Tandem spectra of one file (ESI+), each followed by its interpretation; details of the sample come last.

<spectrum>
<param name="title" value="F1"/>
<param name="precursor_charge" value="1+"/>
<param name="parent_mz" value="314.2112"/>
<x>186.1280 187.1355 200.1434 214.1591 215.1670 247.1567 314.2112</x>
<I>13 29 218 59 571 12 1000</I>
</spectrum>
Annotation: Composition C20H28NO2+; not identified further. This scan alone may not settle the call. Retention time: 373 s.
Peak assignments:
  200.1434 C14H18N+
  214.1591 C15H20N+
  215.1670 C15H21N+•
  314.2112 precursor

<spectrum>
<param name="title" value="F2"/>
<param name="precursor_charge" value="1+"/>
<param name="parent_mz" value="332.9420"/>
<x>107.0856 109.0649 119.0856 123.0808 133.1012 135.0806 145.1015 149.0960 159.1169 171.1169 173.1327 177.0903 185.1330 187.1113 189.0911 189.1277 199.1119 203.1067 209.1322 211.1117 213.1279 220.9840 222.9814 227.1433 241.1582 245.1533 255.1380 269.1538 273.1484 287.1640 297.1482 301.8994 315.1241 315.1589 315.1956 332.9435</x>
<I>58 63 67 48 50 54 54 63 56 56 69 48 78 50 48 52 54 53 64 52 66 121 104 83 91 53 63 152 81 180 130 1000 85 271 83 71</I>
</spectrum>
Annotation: Mass differences fit CH5N to 301.8994. Fragments with one fitting formula: 119.0856 C9H11+, 109.0649 C7H9O+, 107.0856 C8H11+. Retention time: 373 s.

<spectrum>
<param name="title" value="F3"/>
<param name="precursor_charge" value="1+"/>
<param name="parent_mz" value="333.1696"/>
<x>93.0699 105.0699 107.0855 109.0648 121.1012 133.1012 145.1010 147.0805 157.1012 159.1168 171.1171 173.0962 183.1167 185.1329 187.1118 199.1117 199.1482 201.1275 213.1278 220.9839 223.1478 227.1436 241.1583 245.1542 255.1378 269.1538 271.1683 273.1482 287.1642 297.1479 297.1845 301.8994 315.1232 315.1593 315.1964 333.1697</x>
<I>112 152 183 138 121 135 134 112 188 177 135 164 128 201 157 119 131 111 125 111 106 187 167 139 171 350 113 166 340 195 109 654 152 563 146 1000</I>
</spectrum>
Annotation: Composition C19H25O5+; not identified further. Retention time: 374 s.
Peak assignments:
  93.0699 C7H9+
  105.0699 C8H9+
  107.0855 C8H11+
  109.0648 C7H9O+
  121.1012 C9H13+
  133.1012 C10H13+
  145.1010 C11H13+
  147.0805 C10H11O+
  157.1012 C12H13+
  159.1168 C12H15+
  171.1171 C13H15+
  173.0962 C12H13O+
  183.1167 C14H15+
  185.1329 C14H17+
  187.1118 C13H15O+
  199.1117 C14H15O+
  199.1482 C15H19+
  201.1275 C14H17O+
  213.1278 C15H17O+
  223.1478 C17H19+
  227.1436 C16H19O+
  241.1583 C17H21O+ (C2H4O4 lost)
  245.1542 C16H21O2+ (C3H4O3 lost)
  255.1378 C17H19O2+ (C2H6O3 lost)
  269.1538 C18H21O2+ (CH2O2 + H2O lost)
  271.1683 C18H23O2+ (CH2O3 lost)
  273.1482 C17H21O3+ (C2H4O2 lost)
  287.1642 C18H23O3+ (CH2O2 lost)
  297.1479 C19H21O3+ (2 H2O lost)
  315.1593 C19H23O4+ (H2O lost)
  333.1697 precursor

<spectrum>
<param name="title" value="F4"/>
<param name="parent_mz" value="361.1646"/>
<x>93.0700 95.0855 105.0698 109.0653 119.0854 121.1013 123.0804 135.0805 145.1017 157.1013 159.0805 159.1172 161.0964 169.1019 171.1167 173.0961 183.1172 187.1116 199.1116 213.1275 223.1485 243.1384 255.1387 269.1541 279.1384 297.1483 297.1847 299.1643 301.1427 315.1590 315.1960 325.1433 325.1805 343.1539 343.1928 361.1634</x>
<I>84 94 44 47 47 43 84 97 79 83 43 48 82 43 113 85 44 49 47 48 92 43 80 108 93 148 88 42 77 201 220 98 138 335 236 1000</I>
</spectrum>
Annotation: Likely formula C20H24O6 ([M+H]+, ion C20H25O6+). Retention time: 376 s.
Peak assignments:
  93.0700 C7H9+
  95.0855 C7H11+
  105.0698 C8H9+
  109.0653 C7H9O+
  119.0854 C9H11+
  121.1013 C9H13+
  123.0804 C8H11O+
  135.0805 C9H11O+
  145.1017 C11H13+
  157.1013 C12H13+
  159.0805 C11H11O+
  159.1172 C12H15+
  161.0964 C11H13O+
  169.1019 C13H13+
  171.1167 C13H15+
  173.0961 C12H13O+
  183.1172 C14H15+
  187.1116 C13H15O+
  199.1116 C14H15O+
  213.1275 C15H17O+
  223.1485 C17H19+
  243.1384 C16H19O2+
  255.1387 C17H19O2+
  269.1541 C18H21O2+ (C2H4O4 lost)
  279.1384 C19H19O2+ (CH6O4 lost)
  297.1483 C19H21O3+ (CH2O2 + H2O lost)
  299.1643 C19H23O3+ (CH2O3 lost)
  301.1427 C18H21O4+ (C2H4O2 lost)
  315.1590 C19H23O4+ (CH2O2 lost)
  325.1433 C20H21O4+ (2 H2O lost)
  343.1539 C20H23O5+ (H2O lost)
  361.1634 precursor

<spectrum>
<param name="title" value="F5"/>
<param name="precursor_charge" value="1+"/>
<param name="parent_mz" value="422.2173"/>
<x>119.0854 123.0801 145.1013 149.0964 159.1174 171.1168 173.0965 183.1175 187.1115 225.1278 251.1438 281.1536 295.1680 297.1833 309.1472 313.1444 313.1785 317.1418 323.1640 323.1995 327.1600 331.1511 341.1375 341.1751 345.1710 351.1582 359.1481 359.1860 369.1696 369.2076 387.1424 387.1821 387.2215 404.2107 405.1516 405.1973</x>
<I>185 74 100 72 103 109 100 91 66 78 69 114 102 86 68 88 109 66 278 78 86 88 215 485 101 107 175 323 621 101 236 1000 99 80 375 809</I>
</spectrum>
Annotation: Likely formula C22H28O7 ([M+NH4]+, ion C22H32NO7+). Retention time: 381 s.

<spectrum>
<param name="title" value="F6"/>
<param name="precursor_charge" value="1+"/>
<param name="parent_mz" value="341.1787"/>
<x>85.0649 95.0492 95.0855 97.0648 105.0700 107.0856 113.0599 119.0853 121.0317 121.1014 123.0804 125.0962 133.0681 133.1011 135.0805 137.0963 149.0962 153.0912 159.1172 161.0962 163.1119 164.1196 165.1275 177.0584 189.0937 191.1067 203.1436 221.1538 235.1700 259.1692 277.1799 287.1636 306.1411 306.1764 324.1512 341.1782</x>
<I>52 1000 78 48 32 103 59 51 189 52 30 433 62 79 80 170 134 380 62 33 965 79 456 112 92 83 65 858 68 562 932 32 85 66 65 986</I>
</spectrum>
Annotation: Fragments with one fitting formula: 165.1275 C11H17O+, 163.1119 C11H15O+, 159.1172 C12H15+, 153.0912 C9H13O2+, 149.0962 C10H13O+, 137.0963 C9H13O+, 135.0805 C9H11O+, 133.1011 C10H13+, 125.0962 C8H13O+, 121.1014 C9H13+, 119.0853 C9H11+, 113.0599 C6H9O2+, 107.0856 C8H11+, 95.0855 C7H11+, 95.0492 C6H7O+, 85.0649 C5H9O+. Ranked ion formulas (unconfirmed): C18H29O4S+ (94% of fragment height). Retention time: 382 s.

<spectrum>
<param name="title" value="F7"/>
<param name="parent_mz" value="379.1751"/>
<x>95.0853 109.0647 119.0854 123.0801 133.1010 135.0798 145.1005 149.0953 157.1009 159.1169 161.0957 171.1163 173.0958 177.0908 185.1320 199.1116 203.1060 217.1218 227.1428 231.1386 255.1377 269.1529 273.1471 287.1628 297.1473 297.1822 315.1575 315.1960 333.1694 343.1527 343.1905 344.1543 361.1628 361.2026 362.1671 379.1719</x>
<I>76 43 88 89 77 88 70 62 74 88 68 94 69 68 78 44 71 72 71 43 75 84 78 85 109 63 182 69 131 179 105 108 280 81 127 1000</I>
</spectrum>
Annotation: Mass differences fit 2 H2O to 343.1527, CH2O2 to 333.1694, C6H10O5 to 217.1218, C6H12O6 to 199.1116. Fragments with one fitting formula: 171.1163 C13H15+, 161.0957 C11H13O+, 159.1169 C12H15+, 157.1009 C12H13+, 133.1010 C10H13+, 123.0801 C8H11O+, 119.0854 C9H11+, 109.0647 C7H9O+, 95.0853 C7H11+. Retention time: 383 s.

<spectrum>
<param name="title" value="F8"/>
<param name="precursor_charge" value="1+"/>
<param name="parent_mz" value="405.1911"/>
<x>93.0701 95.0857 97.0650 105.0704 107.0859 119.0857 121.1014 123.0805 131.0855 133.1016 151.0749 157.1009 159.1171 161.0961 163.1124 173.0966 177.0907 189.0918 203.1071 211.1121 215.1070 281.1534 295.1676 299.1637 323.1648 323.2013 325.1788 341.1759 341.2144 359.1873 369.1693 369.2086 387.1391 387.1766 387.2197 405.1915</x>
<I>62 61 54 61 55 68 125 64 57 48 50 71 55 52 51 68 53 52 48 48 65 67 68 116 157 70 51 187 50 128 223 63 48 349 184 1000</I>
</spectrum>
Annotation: Likely formula C22H28O7 ([M+H]+, ion C22H29O7+). Retention time: 385 s.
Peak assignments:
  93.0701 C7H9+
  95.0857 C7H11+
  97.0650 C6H9O+
  105.0704 C8H9+
  107.0859 C8H11+
  119.0857 C9H11+
  121.1014 C9H13+
  123.0805 C8H11O+
  131.0855 C10H11+
  133.1016 C10H13+
  151.0749 C9H11O2+
  157.1009 C12H13+
  159.1171 C12H15+
  161.0961 C11H13O+
  163.1124 C11H15O+
  173.0966 C12H13O+
  177.0907 C11H13O2+
  189.0918 C12H13O2+
  203.1071 C13H15O2+
  211.1121 C15H15O+
  215.1070 C14H15O2+
  281.1534 C19H21O2+
  299.1637 C19H23O3+
  323.1648 C21H23O3+ (CH6O4 lost)
  369.1693 C22H25O5+ (2 H2O lost)
  405.1915 precursor

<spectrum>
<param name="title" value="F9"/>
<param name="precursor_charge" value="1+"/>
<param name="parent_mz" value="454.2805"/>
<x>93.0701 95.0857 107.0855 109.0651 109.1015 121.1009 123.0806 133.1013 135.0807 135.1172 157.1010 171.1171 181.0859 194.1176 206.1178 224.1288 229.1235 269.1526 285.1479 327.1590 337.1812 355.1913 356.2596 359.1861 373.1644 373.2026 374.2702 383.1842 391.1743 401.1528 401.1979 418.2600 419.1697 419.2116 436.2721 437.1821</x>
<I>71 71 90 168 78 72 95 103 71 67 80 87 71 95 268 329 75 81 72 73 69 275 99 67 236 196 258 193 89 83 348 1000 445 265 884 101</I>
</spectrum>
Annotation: Mass differences fit 2 H2O to 418.2600. Fragments with one fitting formula: 171.1171 C13H15+, 157.1010 C12H13+, 135.1172 C10H15+, 135.0807 C9H11O+, 133.1013 C10H13+, 123.0806 C8H11O+, 121.1009 C9H13+, 109.1015 C8H13+, 109.0651 C7H9O+, 107.0855 C8H11+, 95.0857 C7H11+, 93.0701 C7H9+. Retention time: 387 s.

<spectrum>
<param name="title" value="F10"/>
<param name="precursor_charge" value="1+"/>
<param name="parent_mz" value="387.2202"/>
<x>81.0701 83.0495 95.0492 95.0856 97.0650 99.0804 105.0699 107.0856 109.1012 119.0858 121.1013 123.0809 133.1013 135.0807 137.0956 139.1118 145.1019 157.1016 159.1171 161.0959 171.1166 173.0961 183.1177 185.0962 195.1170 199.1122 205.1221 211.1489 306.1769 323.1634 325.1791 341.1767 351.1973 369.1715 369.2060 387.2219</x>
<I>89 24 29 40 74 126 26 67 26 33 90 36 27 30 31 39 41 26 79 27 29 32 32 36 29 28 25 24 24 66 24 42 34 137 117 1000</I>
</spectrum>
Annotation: Fragments with one fitting formula: 171.1166 C13H15+, 159.1171 C12H15+, 157.1016 C12H13+, 139.1118 C9H15O+, 135.0807 C9H11O+, 133.1013 C10H13+, 123.0809 C8H11O+, 121.1013 C9H13+, 119.0858 C9H11+, 109.1012 C8H13+, 107.0856 C8H11+, 105.0699 C8H9+, 99.0804 C6H11O+, 97.0650 C6H9O+, 95.0856 C7H11+, 95.0492 C6H7O+, 83.0495 C5H7O+, 81.0701 C6H9+. Retention time: 389 s.

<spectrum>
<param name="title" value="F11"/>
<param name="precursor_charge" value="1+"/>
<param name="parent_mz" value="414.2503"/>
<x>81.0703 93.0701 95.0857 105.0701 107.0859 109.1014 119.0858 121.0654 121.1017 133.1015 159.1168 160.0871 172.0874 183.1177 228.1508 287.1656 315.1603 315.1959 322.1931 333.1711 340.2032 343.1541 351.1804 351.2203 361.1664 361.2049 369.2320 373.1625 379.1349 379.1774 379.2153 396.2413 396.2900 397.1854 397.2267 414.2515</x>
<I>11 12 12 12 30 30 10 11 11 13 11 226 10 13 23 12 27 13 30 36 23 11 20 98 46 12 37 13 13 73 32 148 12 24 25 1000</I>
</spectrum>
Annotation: Tentative composition C22H32N5O3+. Retention time: 392 s.

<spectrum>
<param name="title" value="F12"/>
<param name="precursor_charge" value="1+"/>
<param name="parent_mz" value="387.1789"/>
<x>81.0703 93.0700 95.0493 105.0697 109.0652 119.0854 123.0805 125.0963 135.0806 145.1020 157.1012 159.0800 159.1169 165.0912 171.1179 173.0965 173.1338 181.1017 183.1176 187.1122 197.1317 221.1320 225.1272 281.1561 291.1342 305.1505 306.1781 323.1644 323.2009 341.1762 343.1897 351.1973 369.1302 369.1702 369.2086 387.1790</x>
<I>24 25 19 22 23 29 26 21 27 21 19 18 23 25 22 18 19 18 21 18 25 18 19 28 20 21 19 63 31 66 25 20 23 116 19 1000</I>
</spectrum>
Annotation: Tentative composition C22H27O6+. This ion alone may not settle the call. Retention time: 392 s.
Peak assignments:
  81.0703 C6H9+
  93.0700 C7H9+
  95.0493 C6H7O+
  105.0697 C8H9+
  109.0652 C7H9O+
  119.0854 C9H11+
  123.0805 C8H11O+
  125.0963 C8H13O+
  135.0806 C9H11O+
  145.1020 C11H13+
  157.1012 C12H13+
  159.0800 C11H11O+
  159.1169 C12H15+
  165.0912 C10H13O2+
  173.0965 C12H13O+
  181.1017 C14H13+
  183.1176 C14H15+
  187.1122 C13H15O+
  197.1317 C15H17+
  221.1320 C17H17+
  225.1272 C16H17O+
  323.1644 C21H23O3+ (CH2O2 + H2O lost)
  343.1897 C21H27O4+ (CO2 lost)
  369.1702 C22H25O5+ (H2O lost)
  387.1790 precursor

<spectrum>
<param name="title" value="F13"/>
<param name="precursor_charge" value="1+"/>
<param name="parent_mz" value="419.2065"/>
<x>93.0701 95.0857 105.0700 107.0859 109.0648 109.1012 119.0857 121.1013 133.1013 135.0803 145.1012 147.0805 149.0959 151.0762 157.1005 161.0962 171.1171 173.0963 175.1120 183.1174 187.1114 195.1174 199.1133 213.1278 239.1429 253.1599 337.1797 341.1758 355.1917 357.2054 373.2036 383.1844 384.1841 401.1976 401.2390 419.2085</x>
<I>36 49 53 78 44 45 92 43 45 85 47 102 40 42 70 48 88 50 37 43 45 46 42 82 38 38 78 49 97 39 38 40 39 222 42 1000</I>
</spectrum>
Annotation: Composition C23H31O7+; not identified further. Retention time: 399 s.
Peak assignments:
  93.0701 C7H9+
  95.0857 C7H11+
  105.0700 C8H9+
  107.0859 C8H11+
  109.0648 C7H9O+
  109.1012 C8H13+
  119.0857 C9H11+
  121.1013 C9H13+
  133.1013 C10H13+
  135.0803 C9H11O+
  145.1012 C11H13+
  147.0805 C10H11O+
  149.0959 C10H13O+
  151.0762 C9H11O2+
  157.1005 C12H13+
  161.0962 C11H13O+
  171.1171 C13H15+
  173.0963 C12H13O+
  175.1120 C12H15O+
  183.1174 C14H15+
  187.1114 C13H15O+
  195.1174 C15H15+
  213.1278 C15H17O+
  239.1429 C17H19O+
  337.1797 C22H25O3+ (CH6O4 lost)
  341.1758 C21H25O4+ (C2H6O3 lost)
  357.2054 C22H29O4+ (CH2O3 lost)
  383.1844 C23H27O5+ (2 H2O lost)
  419.2085 precursor
Candidates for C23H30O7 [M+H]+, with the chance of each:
  CC12CCC(=O)C=C1CCC1C2C(=O)CC2(C)C1CCC2(O)C(=O)C(O)CC(=O)O 0.06
  CC12C(=CC(=O)C3OC31)CC(C(=O)O)C1C2CCC2(C)C1CCC2(O)CCC(=O)O 0.04
  not listed 0.90

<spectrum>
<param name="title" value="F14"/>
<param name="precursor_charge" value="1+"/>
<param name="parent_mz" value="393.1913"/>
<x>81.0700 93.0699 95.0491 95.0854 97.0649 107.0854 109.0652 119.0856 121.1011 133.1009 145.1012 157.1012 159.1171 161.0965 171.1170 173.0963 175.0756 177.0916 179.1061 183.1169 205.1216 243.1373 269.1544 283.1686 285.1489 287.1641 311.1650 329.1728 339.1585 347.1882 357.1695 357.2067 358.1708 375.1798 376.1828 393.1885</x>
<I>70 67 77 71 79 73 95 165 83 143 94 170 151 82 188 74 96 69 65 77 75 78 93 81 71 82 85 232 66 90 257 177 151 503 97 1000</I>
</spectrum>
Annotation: Likely formula C21H28O7 ([M+H]+, ion C21H29O7+). Retention time: 402 s.
Peak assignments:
  81.0700 C6H9+
  93.0699 C7H9+
  95.0491 C6H7O+
  95.0854 C7H11+
  97.0649 C6H9O+
  107.0854 C8H11+
  109.0652 C7H9O+
  119.0856 C9H11+
  121.1011 C9H13+
  133.1009 C10H13+
  145.1012 C11H13+
  157.1012 C12H13+
  159.1171 C12H15+
  161.0965 C11H13O+
  171.1170 C13H15+
  173.0963 C12H13O+
  175.0756 C11H11O2+
  177.0916 C11H13O2+
  179.1061 C11H15O2+
  183.1169 C14H15+
  205.1216 C13H17O2+
  243.1373 C16H19O2+
  269.1544 C18H21O2+
  283.1686 C19H23O2+
  285.1489 C18H21O3+
  287.1641 C18H23O3+
  311.1650 C20H23O3+ (CH6O4 lost)
  339.1585 C21H23O4+ (3 H2O lost)
  357.1695 C21H25O5+ (2 H2O lost)
  375.1798 C21H27O6+ (H2O lost)
  393.1885 precursor

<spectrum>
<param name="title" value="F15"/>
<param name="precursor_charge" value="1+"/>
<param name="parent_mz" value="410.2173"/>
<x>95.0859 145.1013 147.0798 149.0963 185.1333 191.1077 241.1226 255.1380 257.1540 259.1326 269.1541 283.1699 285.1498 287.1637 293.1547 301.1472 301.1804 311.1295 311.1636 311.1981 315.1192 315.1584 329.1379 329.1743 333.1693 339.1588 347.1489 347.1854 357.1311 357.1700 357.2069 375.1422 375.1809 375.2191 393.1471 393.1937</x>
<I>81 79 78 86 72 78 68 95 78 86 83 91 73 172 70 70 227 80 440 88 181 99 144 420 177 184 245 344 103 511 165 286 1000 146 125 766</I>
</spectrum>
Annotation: Mass differences fit H2O + NH3 to 375.1809. Fragments with one fitting formula: 149.0963 C10H13O+, 145.1013 C11H13+, 95.0859 C7H11+. Retention time: 403 s.

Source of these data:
Source given for the study: environmental samples
Instrument: Q Exactive
Extract: solid phase extraction (PPL), methanol
Material: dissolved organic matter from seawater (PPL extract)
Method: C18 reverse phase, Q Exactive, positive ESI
Project: Lab ETNP 2017 and 2018
